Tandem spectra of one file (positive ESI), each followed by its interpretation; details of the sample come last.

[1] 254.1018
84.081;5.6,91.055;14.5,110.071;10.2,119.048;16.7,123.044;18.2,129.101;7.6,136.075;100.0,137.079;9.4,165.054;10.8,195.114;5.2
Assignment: Candidate ion formulas, none certain: C12H16NO5+ (48% of fragment height). Top candidate: [M+H]+ of C12H15NO5. If C12H16NO5+: fragment formulas: 165.054 C9H9O3+, 136.075 C8H10NO+, 123.044 C7H7O2+, 119.048 C8H7O+, 84.081 C5H10N+. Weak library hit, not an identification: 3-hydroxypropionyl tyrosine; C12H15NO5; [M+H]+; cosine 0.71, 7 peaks. RT = 1.7 min

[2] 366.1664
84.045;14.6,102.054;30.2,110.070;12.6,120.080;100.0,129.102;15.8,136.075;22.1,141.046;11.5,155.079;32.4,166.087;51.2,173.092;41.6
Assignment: Ion formula probably C17H24N3O6+. This spectrum alone may not be enough to confirm it. Estimated probability 0.59. RT = 1.6 min.
Assigned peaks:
  84.045 C4H6NO+
  102.054 C4H8NO2+
  136.075 C8H10NO+
  166.087 C9H12NO2+
  173.092 C7H13N2O3+

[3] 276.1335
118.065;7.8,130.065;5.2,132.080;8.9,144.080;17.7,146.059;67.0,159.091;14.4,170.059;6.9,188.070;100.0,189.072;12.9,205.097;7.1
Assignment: [M+H]+ of C14H17N3O3; probably Alanyl-tryptophan, CC(N)C(=O)NC(Cc1c[nH]c2ccccc12)C(=O)O or a near isomer. Class: Carboxylic acids and derivatives. Estimated probability 0.71. RT = 1.5 min.
Possible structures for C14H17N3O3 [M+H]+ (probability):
  Alanyl-tryptophan, CC(N)C(=O)NC(Cc1c[nH]c2ccccc12)C(=O)O (0.71)
  something else (0.29)
Assigned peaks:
  118.065 C8H8N+
  130.065 C9H8N+
  132.080 C9H10N+
  144.080 C10H10N+
  146.059 C9H8NO+
  159.091 C10H11N2+
  170.059 C11H8NO+
  188.070 C11H10NO2+ loss of C3H8N2O
  205.097 C11H13N2O2+ loss of C3H5NO

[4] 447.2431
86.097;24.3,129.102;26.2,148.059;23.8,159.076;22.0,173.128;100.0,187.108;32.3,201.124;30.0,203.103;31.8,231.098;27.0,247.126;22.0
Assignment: Ion formula probably C19H35N4O8+. A better scan would help confirm this. Estimated probability 0.67. RT = 1.5 min.
Assigned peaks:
  86.097 C5H12N+
  148.059 C5H10NO4+
  159.076 C6H11N2O3+
  173.128 C8H17N2O2+
  187.108 C8H15N2O3+
  203.103 C8H15N2O4+
  231.098 C12H13N3O2+•

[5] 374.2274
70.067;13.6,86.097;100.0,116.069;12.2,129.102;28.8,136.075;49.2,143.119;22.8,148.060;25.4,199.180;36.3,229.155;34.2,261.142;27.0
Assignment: C17H32N3O6+; most likely C17H31N3O6 as [M+H]+. No structure assigned. Estimated probability 0.95. RT = 1.5 min.
Possible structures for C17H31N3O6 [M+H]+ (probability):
  Leu-Leu-Glu, CC(C)CC(N)C(=O)NC(CC(C)C)C(=O)NC(CCC(=O)O)C(=O)O (0.09)
  Ile-Ile-Glu, CCC(C)C(N)C(=O)NC(C(=O)NC(CCC(=O)O)C(=O)O)C(C)CC (0.05)
  something else (0.86)
Assigned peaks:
  86.097 C5H12N+
  116.069 C5H10NO2+
  136.075 C8H10NO+
  148.060 C5H10NO4+
  199.180 C11H23N2O+
  229.155 C11H21N2O3+
  261.142 C11H21N2O5+

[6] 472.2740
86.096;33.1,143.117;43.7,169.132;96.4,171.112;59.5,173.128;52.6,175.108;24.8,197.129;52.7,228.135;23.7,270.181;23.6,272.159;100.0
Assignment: C21H38N5O7+; most likely C21H37N5O7 as [M+H]+. No structure assigned. Class: Polypeptides. Estimated probability 0.79. RT = 1.7 min.
Possible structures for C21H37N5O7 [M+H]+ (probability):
  CC(C)CC(NC(=O)C(N)CO)C(=O)N1CCCC1C(=O)NC(C(=O)NCC(=O)O)C(C)C (in silico) (0.09)
  CCC(C)C(NC(=O)C(N)CO)C(=O)N1CCCC1C(=O)NC(C(=O)NCC(=O)O)C(C)C (in silico) (0.04)
  something else (0.87)
Assigned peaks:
  86.096 C5H12N+
  143.117 C7H15N2O+
  169.132 C9H17N2O+
  171.112 C8H15N2O2+
  173.128 C8H17N2O2+
  228.135 C10H18N3O3+
  270.181 C13H24N3O3+
  272.159 C12H22N3O4+

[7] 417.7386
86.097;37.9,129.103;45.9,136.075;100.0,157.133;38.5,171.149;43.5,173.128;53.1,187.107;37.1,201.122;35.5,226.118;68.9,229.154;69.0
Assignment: Small ions: 173.128 C8H17N2O2+, 171.149 C9H19N2O+. RT = 1.7 min

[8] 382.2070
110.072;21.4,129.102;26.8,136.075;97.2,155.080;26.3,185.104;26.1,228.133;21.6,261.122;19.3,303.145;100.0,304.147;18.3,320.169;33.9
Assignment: Unknown. RT = 1.5 min

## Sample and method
Source given for the study: food metagenome
Acquired on: maXis
Preparation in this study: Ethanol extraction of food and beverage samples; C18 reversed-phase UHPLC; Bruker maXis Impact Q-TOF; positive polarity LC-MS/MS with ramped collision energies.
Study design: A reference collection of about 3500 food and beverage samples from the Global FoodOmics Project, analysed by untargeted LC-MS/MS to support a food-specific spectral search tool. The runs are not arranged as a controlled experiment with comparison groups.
Material: food and beverage
Method: C18 RP-UHPLC, Bruker maXis Impact Q-TOF, positive mode LC-MS/MS
Extract: ethanol
Dataset: Global Foodomics dataset 3500
Keywords: food
MassIVE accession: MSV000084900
